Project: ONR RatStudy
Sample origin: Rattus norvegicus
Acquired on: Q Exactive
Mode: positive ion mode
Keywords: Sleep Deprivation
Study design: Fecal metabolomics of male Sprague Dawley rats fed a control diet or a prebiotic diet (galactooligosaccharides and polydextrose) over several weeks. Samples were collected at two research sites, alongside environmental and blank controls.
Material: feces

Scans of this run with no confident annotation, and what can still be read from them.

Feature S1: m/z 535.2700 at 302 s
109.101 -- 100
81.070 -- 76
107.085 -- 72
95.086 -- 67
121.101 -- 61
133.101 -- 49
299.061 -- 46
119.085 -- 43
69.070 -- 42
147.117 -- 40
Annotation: Low-mass fragments fit 147.117 C11H15+, 119.085 C9H11+, 109.101 C8H13+, 107.085 C8H11+, 95.086 C7H11+, 81.070 C6H9+, 69.070 C5H9+.

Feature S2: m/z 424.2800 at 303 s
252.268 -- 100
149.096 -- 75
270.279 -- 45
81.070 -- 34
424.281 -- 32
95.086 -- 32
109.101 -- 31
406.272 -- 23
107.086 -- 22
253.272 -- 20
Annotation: Ion C20H43NO6P+, likely [M+H]+ of C20H42NO6P; structure open. A better scan would help confirm this.
Assigned peaks: 81.070 = C6H9+; 95.086 = C7H11+; 107.086 = C8H11+; 109.101 = C8H13+; 149.096 = C10H13O+; 252.268 = C17H34N+; 270.279 = C17H36NO+; 406.272 = C20H41NO5P+; 424.281 = precursor

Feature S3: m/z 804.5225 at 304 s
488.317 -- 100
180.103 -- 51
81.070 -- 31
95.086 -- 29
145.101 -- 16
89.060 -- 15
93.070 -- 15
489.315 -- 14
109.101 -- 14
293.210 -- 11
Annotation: Low-mass fragments fit 145.101 C11H13+, 109.101 C8H13+, 95.086 C7H11+, 93.070 C7H9+, 89.060 C4H9O2+, 81.070 C6H9+. Commonly read as 89.060 (polyethylene glycol unit), though other structures fit.
